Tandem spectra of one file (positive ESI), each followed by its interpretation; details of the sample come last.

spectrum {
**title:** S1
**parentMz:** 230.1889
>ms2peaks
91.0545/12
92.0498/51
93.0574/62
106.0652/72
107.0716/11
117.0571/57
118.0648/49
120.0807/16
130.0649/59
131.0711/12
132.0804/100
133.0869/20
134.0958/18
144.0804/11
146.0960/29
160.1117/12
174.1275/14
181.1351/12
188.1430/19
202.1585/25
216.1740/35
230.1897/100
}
C16H24N+; most likely C16H23N as [M+H]+. No structure assigned. Observed at 8.0 min.
Peak formulas, by exact mass: 91.0545 = C7H7+ loss of C9H17N; 92.0498 = C6H6N+ loss of C10H18; 93.0574 = C6H7N+•; 106.0652 = C7H8N+ loss of C9H16; 117.0571 = C8H7N+•; 118.0648 = C8H8N+ loss of C8H16

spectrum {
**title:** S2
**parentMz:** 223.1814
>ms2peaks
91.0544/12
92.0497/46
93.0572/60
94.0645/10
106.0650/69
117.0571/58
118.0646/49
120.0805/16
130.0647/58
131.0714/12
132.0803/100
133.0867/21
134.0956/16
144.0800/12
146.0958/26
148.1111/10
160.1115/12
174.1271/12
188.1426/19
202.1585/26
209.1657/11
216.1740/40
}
Low-mass fragments fit 106.0650 C7H8N+, 94.0645 C6H8N+, 92.0497 C6H6N+, 91.0544 C7H7+. Ranked ion formulas (unconfirmed): C13H23N2O+, score 0.12. Observed at 8.0 min.

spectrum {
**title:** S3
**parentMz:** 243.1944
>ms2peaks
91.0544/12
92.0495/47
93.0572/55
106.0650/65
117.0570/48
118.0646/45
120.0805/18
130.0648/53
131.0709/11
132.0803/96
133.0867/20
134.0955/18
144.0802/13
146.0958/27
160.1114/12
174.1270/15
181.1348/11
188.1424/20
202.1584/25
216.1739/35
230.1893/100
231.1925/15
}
Unassigned. Observed at 8.0 min.

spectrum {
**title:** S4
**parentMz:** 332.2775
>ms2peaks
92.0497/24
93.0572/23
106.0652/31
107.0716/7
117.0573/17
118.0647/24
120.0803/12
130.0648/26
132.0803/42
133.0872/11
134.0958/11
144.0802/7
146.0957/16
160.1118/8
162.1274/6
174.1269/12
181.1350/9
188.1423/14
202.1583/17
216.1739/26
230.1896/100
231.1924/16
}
Low-mass fragments fit 118.0647 C8H8N+, 106.0652 C7H8N+, 92.0497 C6H6N+. Ranked ion formulas (unconfirmed): C18H38NO4+, score 0.34. Observed at 8.1 min.

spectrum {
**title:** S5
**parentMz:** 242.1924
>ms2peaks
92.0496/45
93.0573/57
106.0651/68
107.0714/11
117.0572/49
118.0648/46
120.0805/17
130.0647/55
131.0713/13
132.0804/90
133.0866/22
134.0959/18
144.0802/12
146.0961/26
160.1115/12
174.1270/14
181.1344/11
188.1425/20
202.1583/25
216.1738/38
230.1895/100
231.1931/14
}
Low-mass fragments fit 92.0496 C6H6N+. Observed at 8.1 min.

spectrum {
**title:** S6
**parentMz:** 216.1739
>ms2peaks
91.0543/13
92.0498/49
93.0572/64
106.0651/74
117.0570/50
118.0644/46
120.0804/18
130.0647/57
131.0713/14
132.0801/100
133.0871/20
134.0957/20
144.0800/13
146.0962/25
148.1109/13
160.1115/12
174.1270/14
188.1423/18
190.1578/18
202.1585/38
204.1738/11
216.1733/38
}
C15H22N+; most likely C15H21N as [M+H]+. No structure assigned. Observed at 8.1 min.
Peak formulas, by exact mass: 91.0543 = C7H7+ loss of C8H15N; 92.0498 = C6H6N+ loss of C9H16; 93.0572 = C6H7N+•; 106.0651 = C7H8N+ loss of C8H14; 117.0570 = C8H7N+•; 118.0644 = C8H8N+ loss of C7H14

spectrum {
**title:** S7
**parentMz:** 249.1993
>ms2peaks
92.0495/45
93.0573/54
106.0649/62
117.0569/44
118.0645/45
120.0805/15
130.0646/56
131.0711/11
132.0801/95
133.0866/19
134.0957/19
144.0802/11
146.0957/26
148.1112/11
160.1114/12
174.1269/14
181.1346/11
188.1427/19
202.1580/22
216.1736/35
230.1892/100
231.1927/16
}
No annotation. Observed at 8.1 min.

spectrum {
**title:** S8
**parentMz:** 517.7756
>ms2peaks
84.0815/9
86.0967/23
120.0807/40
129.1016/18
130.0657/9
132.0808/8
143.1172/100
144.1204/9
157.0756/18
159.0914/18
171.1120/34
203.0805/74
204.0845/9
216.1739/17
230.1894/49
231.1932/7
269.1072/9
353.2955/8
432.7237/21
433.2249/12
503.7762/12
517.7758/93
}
Low-mass fragments fit 159.0914 C10H11N2+, 157.0756 C10H9N2+, 86.0967 C5H12N+, 84.0815 C5H10N+. Often a marker: 159.0914 (tryptophan immonium), 86.0967 (leucine or isoleucine immonium); isomers are possible. Observed at 8.1 min.

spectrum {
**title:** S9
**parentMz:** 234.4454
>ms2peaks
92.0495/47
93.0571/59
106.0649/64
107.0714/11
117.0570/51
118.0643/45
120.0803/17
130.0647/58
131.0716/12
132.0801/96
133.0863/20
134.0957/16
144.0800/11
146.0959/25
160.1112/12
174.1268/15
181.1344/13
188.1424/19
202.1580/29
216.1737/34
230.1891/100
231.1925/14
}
No annotation. Observed at 8.1 min.

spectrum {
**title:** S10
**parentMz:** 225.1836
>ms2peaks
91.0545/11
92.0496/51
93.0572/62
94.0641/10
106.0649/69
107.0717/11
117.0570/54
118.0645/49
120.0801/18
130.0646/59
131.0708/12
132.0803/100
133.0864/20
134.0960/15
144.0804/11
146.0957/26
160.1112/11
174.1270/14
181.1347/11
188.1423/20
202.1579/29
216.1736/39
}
Unknown. Observed at 8.1 min.

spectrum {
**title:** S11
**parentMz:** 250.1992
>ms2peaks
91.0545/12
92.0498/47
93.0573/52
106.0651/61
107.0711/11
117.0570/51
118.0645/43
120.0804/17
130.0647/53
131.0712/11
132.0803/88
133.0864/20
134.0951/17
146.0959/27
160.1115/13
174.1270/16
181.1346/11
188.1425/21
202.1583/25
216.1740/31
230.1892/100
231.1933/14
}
No annotation. Observed at 8.2 min.

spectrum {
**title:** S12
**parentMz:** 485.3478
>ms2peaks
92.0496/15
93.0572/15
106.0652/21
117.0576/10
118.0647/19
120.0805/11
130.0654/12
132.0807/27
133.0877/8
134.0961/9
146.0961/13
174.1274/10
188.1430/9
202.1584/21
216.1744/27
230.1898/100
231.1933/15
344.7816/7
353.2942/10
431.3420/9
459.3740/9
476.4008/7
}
Low-mass fragments fit 118.0647 C8H8N+, 106.0652 C7H8N+, 92.0496 C6H6N+. Ranked ion formulas (unconfirmed): C28H45N4O3+, score 0.11. Observed at 8.2 min.

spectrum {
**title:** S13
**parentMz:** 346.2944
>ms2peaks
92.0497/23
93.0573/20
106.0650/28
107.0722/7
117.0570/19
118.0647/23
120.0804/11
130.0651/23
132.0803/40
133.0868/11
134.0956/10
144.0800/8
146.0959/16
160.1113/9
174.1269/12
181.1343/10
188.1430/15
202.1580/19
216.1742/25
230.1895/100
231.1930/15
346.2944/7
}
Low-mass fragments fit 118.0647 C8H8N+, 106.0650 C7H8N+, 92.0497 C6H6N+. Ranked ion formulas (unconfirmed): C19H40NO4+, score 0.69. The first would be C19H36O4 as [M+NH4]+. Observed at 8.2 min.

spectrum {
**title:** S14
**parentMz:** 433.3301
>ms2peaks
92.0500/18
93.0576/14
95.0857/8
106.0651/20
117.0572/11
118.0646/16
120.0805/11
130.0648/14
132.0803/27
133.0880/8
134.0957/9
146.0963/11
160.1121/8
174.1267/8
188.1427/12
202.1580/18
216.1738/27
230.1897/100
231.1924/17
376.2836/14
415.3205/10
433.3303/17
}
Low-mass fragments fit 118.0646 C8H8N+, 106.0651 C7H8N+, 95.0857 C7H11+, 92.0500 C6H6N+. Observed at 8.3 min.

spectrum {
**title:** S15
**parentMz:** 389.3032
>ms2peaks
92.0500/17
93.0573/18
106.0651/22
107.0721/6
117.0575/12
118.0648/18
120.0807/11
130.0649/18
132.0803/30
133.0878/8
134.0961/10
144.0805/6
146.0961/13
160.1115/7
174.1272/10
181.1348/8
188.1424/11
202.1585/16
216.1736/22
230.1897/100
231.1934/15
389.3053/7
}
Low-mass fragments fit 118.0648 C8H8N+, 106.0651 C7H8N+, 92.0500 C6H6N+. Observed at 8.3 min.

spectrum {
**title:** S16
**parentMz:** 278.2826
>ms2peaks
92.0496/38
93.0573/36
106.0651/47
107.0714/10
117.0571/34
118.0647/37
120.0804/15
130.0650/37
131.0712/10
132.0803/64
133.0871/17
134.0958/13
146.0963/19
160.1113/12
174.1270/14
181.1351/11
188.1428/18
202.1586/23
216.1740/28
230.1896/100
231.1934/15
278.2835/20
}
Ion formula probably C19H36N+. This scan alone may not settle the call. Observed at 8.3 min.

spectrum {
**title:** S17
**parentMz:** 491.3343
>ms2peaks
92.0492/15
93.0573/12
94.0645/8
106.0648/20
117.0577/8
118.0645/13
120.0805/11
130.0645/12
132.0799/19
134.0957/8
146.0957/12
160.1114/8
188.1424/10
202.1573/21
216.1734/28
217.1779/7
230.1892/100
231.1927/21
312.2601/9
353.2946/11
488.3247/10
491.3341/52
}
Low-mass fragments fit 118.0645 C8H8N+, 106.0648 C7H8N+, 94.0645 C6H8N+, 92.0492 C6H6N+. Observed at 8.4 min.

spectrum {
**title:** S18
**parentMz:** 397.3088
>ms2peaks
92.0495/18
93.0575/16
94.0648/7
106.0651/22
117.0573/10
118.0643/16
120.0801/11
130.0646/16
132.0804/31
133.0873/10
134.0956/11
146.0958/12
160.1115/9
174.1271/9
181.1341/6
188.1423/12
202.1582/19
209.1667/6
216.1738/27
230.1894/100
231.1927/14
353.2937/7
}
Low-mass fragments fit 118.0643 C8H8N+, 106.0651 C7H8N+, 94.0648 C6H8N+, 92.0495 C6H6N+. Observed at 8.4 min.

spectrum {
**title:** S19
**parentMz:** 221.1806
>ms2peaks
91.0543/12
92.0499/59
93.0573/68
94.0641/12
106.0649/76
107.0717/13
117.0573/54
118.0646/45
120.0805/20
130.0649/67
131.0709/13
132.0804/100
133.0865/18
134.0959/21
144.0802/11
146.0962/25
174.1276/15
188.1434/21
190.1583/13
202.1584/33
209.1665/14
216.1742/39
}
Unknown. Observed at 8.4 min.

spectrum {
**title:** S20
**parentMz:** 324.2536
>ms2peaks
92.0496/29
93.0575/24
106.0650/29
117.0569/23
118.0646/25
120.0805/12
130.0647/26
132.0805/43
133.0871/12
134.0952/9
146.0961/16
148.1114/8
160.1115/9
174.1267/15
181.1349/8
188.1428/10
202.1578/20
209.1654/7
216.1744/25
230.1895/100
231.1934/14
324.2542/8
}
C19H34NO3+; most likely C19H33NO3 as [M+H]+. No structure assigned. Observed at 8.4 min.
Peak formulas, by exact mass: 92.0496 = C6H6N+; 93.0575 = C6H7N+•; 106.0650 = C7H8N+; 117.0569 = C8H7N+•; 118.0646 = C8H8N+; 324.2542 = C19H34NO3+ (precursor)

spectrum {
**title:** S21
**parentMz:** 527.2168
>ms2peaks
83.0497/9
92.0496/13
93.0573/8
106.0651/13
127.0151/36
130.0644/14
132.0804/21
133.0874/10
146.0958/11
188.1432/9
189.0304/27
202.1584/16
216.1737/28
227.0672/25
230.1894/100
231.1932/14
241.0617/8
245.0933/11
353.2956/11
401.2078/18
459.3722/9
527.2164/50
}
Ion formula probably C22H41O10P2+. This scan alone may not settle the call. Observed at 8.5 min.

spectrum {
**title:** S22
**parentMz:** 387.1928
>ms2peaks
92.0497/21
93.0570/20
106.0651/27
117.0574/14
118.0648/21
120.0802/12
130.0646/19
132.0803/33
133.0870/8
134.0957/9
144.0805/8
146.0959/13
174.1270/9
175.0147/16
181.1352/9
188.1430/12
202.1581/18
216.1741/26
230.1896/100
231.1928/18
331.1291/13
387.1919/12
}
Ion formula probably C21H27N2O5+. This scan alone may not settle the call. Observed at 8.5 min.
Peak formulas, by exact mass: 92.0497 = C6H6N+; 93.0570 = C6H7N+•; 106.0651 = C7H8N+; 117.0574 = C8H7N+•; 118.0648 = C8H8N+; 331.1291 = C17H19N2O5+ loss of C4H8; 387.1919 = C21H27N2O5+ (precursor)

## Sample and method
Source: Lamellodysidea (sponge)
Study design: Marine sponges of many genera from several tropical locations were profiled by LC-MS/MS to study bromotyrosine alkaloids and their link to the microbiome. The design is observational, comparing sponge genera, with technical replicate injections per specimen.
Sample metadata: method: C18 reversed phase, positive ESI, Bruker ImpactII Qq-TOF; setting: Solomon Islands; extract: dichloromethane-methanol (1:1); material: frozen sponge tissue
Project: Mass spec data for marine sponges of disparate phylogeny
Keywords: Marine sponge, Natural products
